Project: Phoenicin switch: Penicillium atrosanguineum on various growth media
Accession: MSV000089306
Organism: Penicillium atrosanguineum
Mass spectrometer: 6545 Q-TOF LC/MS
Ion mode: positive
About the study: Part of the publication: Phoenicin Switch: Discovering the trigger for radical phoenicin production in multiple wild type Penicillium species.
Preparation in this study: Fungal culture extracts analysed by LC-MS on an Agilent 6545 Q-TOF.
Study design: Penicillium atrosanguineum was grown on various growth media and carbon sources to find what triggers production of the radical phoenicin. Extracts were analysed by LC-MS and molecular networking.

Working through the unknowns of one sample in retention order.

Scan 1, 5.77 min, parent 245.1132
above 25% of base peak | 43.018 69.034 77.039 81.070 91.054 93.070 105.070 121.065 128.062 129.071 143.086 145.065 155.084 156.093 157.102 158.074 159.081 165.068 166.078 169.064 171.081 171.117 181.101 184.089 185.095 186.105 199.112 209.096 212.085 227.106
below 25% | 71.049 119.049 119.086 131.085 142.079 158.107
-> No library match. No formula scored well. Small ions: 157.102 C12H13+, 143.086 C11H11+, 131.085 C10H11+, 129.071 C10H9+, 121.065 C8H9O+, 119.086 C9H11+, 105.070 C8H9+, 93.070 C7H9+, 91.054 C7H7+, 81.070 C6H9+, 77.039 C6H5+, 69.034 C4H5O+, 43.018 C2H3O+. Possible markers: 91.054 (benzyl or tropylium).

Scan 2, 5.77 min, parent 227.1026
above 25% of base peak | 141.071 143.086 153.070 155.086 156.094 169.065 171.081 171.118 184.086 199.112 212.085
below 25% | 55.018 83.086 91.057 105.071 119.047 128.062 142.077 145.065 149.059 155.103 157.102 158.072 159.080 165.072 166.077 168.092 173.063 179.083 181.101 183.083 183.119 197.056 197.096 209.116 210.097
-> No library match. No formula scored well. Small ions: 55.018 C3H3O+.

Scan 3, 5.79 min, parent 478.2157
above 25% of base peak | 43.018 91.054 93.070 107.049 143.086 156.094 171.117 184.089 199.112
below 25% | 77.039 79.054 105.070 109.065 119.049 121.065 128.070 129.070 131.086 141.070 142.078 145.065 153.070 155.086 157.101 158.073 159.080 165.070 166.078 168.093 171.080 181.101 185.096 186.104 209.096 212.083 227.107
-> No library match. No formula scored well. Small ions: 171.117 C13H15+, 157.101 C12H13+, 155.086 C12H11+, 143.086 C11H11+, 141.070 C11H9+, 131.086 C10H11+, 129.070 C10H9+, 105.070 C8H9+, 93.070 C7H9+, 91.054 C7H7+, 79.054 C6H7+, 77.039 C6H5+, 43.018 C2H3O+. Possible markers: 91.054 (benzyl or tropylium).

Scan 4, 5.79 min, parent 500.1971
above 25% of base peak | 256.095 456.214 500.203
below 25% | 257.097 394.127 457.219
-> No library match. Formula candidates: C22H35N3O6PS+ (90% of fragment height).

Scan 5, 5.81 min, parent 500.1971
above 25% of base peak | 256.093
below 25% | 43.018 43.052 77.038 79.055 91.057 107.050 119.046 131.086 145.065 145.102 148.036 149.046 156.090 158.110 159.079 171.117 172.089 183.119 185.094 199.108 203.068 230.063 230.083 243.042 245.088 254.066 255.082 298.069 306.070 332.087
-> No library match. No formula scored well. Small ions: 171.117 C13H15+, 131.086 C10H11+, 77.038 C6H5+.

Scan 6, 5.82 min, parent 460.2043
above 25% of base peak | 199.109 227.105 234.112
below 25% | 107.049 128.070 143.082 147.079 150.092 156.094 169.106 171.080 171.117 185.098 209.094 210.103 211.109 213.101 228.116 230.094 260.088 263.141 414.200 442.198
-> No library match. No formula scored well. Small ions: 171.117 C13H15+, 150.092 C9H12NO+.

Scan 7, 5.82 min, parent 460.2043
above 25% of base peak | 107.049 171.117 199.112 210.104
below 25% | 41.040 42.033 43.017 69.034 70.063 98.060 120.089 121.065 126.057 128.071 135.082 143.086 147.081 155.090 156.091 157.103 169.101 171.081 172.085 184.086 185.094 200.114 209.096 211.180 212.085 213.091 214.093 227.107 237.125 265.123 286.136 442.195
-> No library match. Formula candidates: C24H28F2N3O4+ (95% of fragment height); C21H31N3NaO7+ (93% of fragment height). Small ions: 171.117 C13H15+, 143.086 C11H11+, 128.071 C6H10NO2+, 121.065 C8H9O+, 43.017 C2H3O+.

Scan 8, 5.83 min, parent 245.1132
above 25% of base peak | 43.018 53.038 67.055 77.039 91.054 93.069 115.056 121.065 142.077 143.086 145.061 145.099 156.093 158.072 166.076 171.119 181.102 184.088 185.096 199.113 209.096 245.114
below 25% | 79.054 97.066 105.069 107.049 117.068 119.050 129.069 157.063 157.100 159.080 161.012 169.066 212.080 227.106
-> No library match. No formula scored well. Small ions: 143.086 C11H11+, 107.049 C7H7O+, 105.069 C8H9+, 93.069 C7H9+, 91.054 C7H7+, 79.054 C6H7+, 77.039 C6H5+, 53.038 C4H5+, 43.018 C2H3O+. Possible markers: 91.054 (benzyl or tropylium).

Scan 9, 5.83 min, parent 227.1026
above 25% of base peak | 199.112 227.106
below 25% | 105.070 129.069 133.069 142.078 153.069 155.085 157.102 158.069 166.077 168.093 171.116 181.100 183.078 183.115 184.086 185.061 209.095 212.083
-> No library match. No formula scored well. Small ions: 105.070 C8H9+.

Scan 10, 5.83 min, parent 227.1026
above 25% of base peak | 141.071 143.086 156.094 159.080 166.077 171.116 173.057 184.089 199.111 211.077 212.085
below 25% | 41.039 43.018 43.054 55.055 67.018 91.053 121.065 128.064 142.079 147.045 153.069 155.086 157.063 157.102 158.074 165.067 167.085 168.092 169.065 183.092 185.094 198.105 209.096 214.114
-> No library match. No formula scored well. Small ions: 171.116 C13H15+, 91.053 C7H7+, 55.055 C4H7+, 41.039 C3H5+.

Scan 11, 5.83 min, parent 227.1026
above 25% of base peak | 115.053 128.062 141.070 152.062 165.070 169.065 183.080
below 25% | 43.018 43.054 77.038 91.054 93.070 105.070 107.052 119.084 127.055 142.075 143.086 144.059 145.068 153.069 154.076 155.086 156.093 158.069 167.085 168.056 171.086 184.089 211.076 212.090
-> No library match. No formula scored well. Small ions: 115.053 C9H7+, 91.054 C7H7+, 43.054 C3H7+, 43.018 C2H3O+.

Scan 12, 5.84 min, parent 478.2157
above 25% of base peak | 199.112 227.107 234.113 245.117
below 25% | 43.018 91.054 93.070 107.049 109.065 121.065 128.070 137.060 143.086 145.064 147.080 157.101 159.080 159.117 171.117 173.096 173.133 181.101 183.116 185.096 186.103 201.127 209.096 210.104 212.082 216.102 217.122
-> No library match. No formula scored well. Small ions: 171.117 C13H15+, 157.101 C12H13+, 93.070 C7H9+.

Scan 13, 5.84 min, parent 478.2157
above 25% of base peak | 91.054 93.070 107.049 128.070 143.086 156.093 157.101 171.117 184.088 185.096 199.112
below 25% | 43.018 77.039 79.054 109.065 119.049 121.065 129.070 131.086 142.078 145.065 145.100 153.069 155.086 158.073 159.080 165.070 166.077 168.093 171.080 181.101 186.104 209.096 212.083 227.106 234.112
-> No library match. No formula scored well. Small ions: 171.117 C13H15+, 157.101 C12H13+, 155.086 C12H11+, 145.100 C11H13+, 143.086 C11H11+, 131.086 C10H11+, 129.070 C10H9+, 93.070 C7H9+, 91.054 C7H7+, 79.054 C6H7+, 77.039 C6H5+, 43.018 C2H3O+. Possible markers: 91.054 (benzyl or tropylium).

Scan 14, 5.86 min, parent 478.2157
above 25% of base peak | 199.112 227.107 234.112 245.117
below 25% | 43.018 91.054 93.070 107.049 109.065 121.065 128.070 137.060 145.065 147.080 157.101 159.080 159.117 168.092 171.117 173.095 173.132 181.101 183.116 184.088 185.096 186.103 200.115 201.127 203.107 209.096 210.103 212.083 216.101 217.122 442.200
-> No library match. Formula candidates: C23H32N3O8+ (100% of fragment height). Small ions: 171.117 C13H15+, 159.117 C12H15+, 157.101 C12H13+, 93.070 C7H9+.

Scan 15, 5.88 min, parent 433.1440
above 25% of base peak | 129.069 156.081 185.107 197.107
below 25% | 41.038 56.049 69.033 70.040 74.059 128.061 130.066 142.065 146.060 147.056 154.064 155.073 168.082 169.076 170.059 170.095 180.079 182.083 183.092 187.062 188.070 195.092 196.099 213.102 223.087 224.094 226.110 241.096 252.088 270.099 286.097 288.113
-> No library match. Formula candidates: C17H25N2O11+ (94% of fragment height). Small ions: 156.081 C11H10N+, 129.069 C10H9+, 56.049 C3H6N+, 41.038 C3H5+.

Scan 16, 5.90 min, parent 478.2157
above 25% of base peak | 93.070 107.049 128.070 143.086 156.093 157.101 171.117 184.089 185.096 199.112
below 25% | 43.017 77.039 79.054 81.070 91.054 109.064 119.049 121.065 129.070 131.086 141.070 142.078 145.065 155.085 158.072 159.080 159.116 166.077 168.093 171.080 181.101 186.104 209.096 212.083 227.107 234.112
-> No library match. No formula scored well. Small ions: 171.117 C13H15+, 159.116 C12H15+, 157.101 C12H13+, 155.085 C12H11+, 143.086 C11H11+, 141.070 C11H9+, 131.086 C10H11+, 129.070 C10H9+, 93.070 C7H9+, 91.054 C7H7+, 81.070 C6H9+, 79.054 C6H7+, 77.039 C6H5+, 43.017 C2H3O+. Possible markers: 91.054 (benzyl or tropylium).
